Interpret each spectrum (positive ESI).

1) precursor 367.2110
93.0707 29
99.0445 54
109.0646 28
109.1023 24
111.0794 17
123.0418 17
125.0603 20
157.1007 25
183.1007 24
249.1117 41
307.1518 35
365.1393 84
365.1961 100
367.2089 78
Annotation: Best ion formula, uncertain: C18H32NaO6+. This scan alone may not settle the call. It comes off at 195 s.

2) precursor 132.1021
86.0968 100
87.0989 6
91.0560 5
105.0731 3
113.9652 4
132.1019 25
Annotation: Ion C6H14NO2+, likely [M+H]+ of C6H13NO2; structure open. Likely class: Carboxylic acids and derivatives. This scan alone may not settle the call. Confidence 0.88. It comes off at 196 s.
Chance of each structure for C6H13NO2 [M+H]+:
  Isoleucine, CCC(C)C(N)C(=O)O: 0.10
  butylaminomethyl formate, CCCCNCOC=O: 0.03
  none of these: 0.87
Peak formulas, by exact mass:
  m/z 86.0968 C5H12N+ (loss of CH2O2)
  m/z 132.1019 C6H14NO2+ precursor

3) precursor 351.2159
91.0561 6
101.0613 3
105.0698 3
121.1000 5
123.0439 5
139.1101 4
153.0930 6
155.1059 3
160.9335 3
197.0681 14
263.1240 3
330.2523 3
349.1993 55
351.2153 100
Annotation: Best ion formula, uncertain: C18H32NaO5+. This scan alone may not settle the call. It comes off at 196 s.

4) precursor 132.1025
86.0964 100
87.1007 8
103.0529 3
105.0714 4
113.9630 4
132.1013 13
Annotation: [M+H]+ of C6H13NO2; a weak lead is Leucine, CC(C)CC(N)C(=O)O or something close to it. Likely class: Carboxylic acids and derivatives. This scan alone may not settle the call. Confidence 0.57. It comes off at 198 s.
Chance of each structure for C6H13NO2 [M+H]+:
  Leucine, CC(C)CC(N)C(=O)O: 0.57
  Isoleucine, CCC(C)C(N)C(=O)O: 0.06
  none of these: 0.37
Peak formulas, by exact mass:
  m/z 86.0964 C5H12N+ (loss of CH2O2)
  m/z 132.1013 C6H14NO2+ precursor

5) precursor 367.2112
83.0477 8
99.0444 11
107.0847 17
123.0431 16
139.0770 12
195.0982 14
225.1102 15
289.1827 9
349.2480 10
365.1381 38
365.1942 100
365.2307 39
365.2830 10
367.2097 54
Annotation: Best ion formula, uncertain: C18H32NaO6+. This scan alone may not settle the call. It comes off at 198 s.

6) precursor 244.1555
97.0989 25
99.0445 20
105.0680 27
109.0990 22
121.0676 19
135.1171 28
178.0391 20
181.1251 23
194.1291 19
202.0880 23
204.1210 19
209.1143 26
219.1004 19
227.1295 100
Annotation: Best ion formula, uncertain: C12H22NO4+. This scan alone may not settle the call. Some main peaks are unassigned, so the spectrum may be mixed. It comes off at 198 s.

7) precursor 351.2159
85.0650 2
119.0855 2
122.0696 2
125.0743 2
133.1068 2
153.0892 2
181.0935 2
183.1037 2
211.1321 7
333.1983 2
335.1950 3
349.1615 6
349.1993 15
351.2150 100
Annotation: Best ion formula, uncertain: C18H32NaO5+. This scan alone may not settle the call. It comes off at 199 s.

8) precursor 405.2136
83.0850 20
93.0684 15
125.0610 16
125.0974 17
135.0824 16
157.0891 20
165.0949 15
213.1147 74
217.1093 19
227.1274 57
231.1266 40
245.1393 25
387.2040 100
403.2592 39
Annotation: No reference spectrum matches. Formula candidates: C20H29N4O5+ (55% of fragment height). Fragments with one fitting formula: 83.0850 C6H11+. It comes off at 199 s.

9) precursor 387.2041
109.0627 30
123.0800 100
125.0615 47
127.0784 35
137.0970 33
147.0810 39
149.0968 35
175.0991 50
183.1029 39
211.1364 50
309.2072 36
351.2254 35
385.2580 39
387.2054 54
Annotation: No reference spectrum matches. Formula candidates: C20H27N4O4+ (52% of fragment height). Fragments with one fitting formula: 149.0968 C10H13O+, 137.0970 C9H13O+. It comes off at 199 s.

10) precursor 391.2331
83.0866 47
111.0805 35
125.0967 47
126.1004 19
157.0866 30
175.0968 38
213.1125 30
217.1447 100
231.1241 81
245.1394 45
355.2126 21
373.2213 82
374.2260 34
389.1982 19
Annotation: Best ion formula, uncertain: C19H35O8+. It comes off at 199 s.
Peak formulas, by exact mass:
  m/z 83.0866 C6H11+
  m/z 111.0805 C7H11O+
  m/z 125.0967 C8H13O+
  m/z 157.0866 C8H13O3+
  m/z 175.0968 C8H15O4+
  m/z 213.1125 C11H17O4+
  m/z 217.1447 C11H21O4+
  m/z 231.1241 C11H19O5+
  m/z 245.1394 C12H21O5+
  m/z 355.2126 C19H31O6+ (loss of 2 H2O)
  m/z 373.2213 C19H33O7+ (loss of H2O)

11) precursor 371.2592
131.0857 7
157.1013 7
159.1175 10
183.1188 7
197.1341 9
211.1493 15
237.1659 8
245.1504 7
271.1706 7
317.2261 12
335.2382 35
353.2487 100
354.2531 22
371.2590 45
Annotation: Ion C24H35O3+, likely [M+H-2H2O]+ of C24H38O5; structure open. Likely class: Steroids and steroid derivatives. Confidence 0.75. It comes off at 201 s.
Chance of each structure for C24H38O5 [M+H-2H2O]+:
  CC(CCC(=O)O)C1CCC2C3C(=CC(O)C12C)C1(C)CCC(O)CC1CC3O: 0.12
  CC(CCC(=O)O)C1CCC2C3C(=O)C(O)C4CC(O)CCC4(C)C3CCC12C: 0.10
  CC(CCC(=O)O)C1CCC2C3C(O)C=C4CC(O)CCC4(C)C3C(O)CC12C: 0.03
  none of these: 0.75
Peak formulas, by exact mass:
  m/z 131.0857 C10H11+
  m/z 157.1013 C12H13+
  m/z 159.1175 C12H15+
  m/z 211.1493 C16H19+
  m/z 271.1706 C18H23O2+
  m/z 317.2261 C24H29+ (loss of 3 H2O)
  m/z 335.2382 C24H31O+ (loss of 2 H2O)
  m/z 353.2487 C24H33O2+ (loss of H2O)
  m/z 371.2590 C24H35O3+ precursor

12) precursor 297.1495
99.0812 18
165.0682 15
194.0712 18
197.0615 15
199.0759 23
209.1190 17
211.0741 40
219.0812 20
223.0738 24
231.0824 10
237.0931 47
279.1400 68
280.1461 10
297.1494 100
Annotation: Ion formula C19H21O3+; adduct and structure open. This scan alone may not settle the call. It comes off at 201 s.

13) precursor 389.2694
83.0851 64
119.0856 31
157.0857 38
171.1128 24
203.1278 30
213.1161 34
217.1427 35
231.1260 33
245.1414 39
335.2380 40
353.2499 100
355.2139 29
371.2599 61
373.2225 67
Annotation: Ion formula C24H37O4+; adduct and structure open. It comes off at 201 s.

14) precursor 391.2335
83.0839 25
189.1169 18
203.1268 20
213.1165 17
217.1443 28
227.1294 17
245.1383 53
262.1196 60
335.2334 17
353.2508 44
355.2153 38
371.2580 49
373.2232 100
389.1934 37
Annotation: Best ion formula, uncertain: C19H35O8+. It comes off at 202 s.

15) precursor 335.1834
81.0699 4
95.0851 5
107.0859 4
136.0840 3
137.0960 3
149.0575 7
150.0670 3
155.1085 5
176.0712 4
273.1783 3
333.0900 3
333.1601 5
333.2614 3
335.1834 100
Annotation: Best ion formula, uncertain: C17H28NaO5+. Another ion of the same compound would help confirm this. It comes off at 203 s.

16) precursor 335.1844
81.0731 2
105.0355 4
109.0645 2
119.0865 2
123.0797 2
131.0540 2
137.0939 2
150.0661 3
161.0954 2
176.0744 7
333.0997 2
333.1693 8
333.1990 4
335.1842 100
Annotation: Best ion formula, uncertain: C17H28NaO5+. Another ion of the same compound would help confirm this. It comes off at 204 s.

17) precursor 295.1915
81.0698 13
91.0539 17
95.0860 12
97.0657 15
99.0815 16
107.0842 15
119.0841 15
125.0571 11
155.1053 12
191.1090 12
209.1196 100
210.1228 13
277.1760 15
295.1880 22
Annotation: Best ion formula, uncertain: C17H27O4+. It comes off at 204 s.

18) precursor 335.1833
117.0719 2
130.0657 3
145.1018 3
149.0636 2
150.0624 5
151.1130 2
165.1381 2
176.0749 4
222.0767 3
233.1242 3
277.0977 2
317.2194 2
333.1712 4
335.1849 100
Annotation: Best ion formula, uncertain: C17H28NaO5+. Another ion of the same compound would help confirm this. It comes off at 205 s.

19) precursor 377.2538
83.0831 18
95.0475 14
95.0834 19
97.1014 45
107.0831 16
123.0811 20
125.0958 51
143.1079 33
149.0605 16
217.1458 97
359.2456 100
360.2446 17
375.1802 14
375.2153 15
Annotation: Ion formula C19H37O7+; adduct and structure open. This scan alone may not settle the call. It comes off at 205 s.

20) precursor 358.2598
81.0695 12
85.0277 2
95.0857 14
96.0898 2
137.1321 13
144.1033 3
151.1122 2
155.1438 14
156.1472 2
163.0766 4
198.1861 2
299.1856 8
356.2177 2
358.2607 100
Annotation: Ion C19H36NO5+, likely [M+H]+ of C19H35NO5; structure open. Confidence 0.75. It comes off at 206 s.
Peak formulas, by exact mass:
  m/z 81.0695 C6H9+
  m/z 85.0277 C4H5O2+
  m/z 95.0857 C7H11+
  m/z 137.1321 C10H17+
  m/z 151.1122 C10H15O+
  m/z 155.1438 C10H19O+
  m/z 163.0766 C10H11O2+
  m/z 198.1861 C12H24NO+
  m/z 299.1856 C16H27O5+ (loss of C3H9N)

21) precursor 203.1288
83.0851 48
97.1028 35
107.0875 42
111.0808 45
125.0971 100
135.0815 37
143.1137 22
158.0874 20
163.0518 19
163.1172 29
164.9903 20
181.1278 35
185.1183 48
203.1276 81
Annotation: Ion formula C10H19O4+; adduct and structure open. Some main peaks are unassigned, so the spectrum may be mixed. It comes off at 206 s.

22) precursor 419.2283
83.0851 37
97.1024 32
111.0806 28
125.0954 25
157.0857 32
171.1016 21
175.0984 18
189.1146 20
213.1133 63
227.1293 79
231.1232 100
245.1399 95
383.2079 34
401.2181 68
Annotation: Best ion formula, uncertain: C20H35O9+. It comes off at 206 s.
Peak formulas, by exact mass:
  m/z 83.0851 C6H11+
  m/z 111.0806 C7H11O+
  m/z 125.0954 C8H13O+
  m/z 157.0857 C8H13O3+
  m/z 171.1016 C9H15O3+
  m/z 213.1133 C11H17O4+
  m/z 231.1232 C11H19O5+
  m/z 383.2079 C20H31O7+ (loss of 2 H2O)
  m/z 401.2181 C20H33O8+ (loss of H2O)

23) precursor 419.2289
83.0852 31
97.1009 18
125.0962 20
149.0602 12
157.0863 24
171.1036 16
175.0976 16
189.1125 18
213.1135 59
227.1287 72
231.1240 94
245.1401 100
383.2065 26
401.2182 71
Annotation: Ion formula C20H35O9+; adduct and structure open. Confidence 0.91. It comes off at 206 s.
Peak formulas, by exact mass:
  m/z 83.0852 C6H11+
  m/z 97.1009 C7H13+
  m/z 125.0962 C8H13O+
  m/z 149.0602 C9H9O2+
  m/z 157.0863 C8H13O3+
  m/z 175.0976 C8H15O4+
  m/z 189.1125 C9H17O4+
  m/z 213.1135 C11H17O4+
  m/z 227.1287 C12H19O4+
  m/z 231.1240 C11H19O5+
  m/z 383.2065 C20H31O7+ (loss of 2 H2O)
  m/z 401.2182 C20H33O8+ (loss of H2O)

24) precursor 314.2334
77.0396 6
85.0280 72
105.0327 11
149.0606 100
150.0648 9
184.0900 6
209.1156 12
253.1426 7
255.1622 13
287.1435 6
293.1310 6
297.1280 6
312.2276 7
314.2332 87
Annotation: Best ion formula, uncertain: C17H32NO4+. Confidence 0.79. It comes off at 207 s.
Peak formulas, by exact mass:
  m/z 77.0396 C6H5+
  m/z 85.0280 C4H5O2+
  m/z 105.0327 C7H5O+
  m/z 149.0606 C9H9O2+
  m/z 314.2332 C17H32NO4+ precursor

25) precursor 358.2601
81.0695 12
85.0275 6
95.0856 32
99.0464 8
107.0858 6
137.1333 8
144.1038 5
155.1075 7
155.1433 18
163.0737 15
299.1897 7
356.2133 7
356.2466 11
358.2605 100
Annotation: Best ion formula, uncertain: C19H36NO5+. It comes off at 207 s.

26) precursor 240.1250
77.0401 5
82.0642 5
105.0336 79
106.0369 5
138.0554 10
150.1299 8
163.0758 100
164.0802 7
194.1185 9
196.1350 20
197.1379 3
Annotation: Ion C12H18NO4+, likely [M+H]+ of C12H17NO4; structure open. Confidence 0.89. It comes off at 208 s.
Peak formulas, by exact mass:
  m/z 105.0336 C7H5O+
  m/z 138.0554 C7H8NO2+
  m/z 163.0758 C10H11O2+ (loss of C2H7NO2)
  m/z 194.1185 C11H16NO2+ (loss of CH2O2)

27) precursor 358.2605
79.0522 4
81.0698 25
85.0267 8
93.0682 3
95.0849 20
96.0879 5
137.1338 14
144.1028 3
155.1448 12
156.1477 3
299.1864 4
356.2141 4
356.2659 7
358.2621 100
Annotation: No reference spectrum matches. No formula scored well. Precursor loses C3H9N to 299.1864. Fragments with one fitting formula: 144.1028 C7H14NO2+, 81.0698 C6H9+. It comes off at 208 s.

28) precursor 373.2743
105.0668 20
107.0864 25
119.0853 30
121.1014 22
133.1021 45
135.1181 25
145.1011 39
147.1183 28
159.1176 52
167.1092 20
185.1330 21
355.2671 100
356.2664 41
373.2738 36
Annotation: Ion formula C24H37O3+; adduct and structure open. It comes off at 209 s.

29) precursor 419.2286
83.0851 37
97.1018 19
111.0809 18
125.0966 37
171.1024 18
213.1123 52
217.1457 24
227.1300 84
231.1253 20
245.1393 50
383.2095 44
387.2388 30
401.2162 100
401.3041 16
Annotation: Best ion formula, uncertain: C20H35O9+. It comes off at 209 s.
Peak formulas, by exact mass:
  m/z 83.0851 C6H11+
  m/z 97.1018 C7H13+
  m/z 111.0809 C7H11O+
  m/z 125.0966 C8H13O+
  m/z 171.1024 C9H15O3+
  m/z 213.1123 C11H17O4+
  m/z 245.1393 C12H21O5+
  m/z 401.2162 C20H33O8+ (loss of H2O)

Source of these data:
Source: Homo sapiens
Mass spectrometer: maXis
Cesarean delivery: Yes
Clinical group: rotavirus vaccine responder
Treatment: antibiotic use: <1 month
Material: stool
Extract: 90% ethanol
Title: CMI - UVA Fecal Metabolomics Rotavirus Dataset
Tags: CMI, GNPS, Fecal, Metabolomics
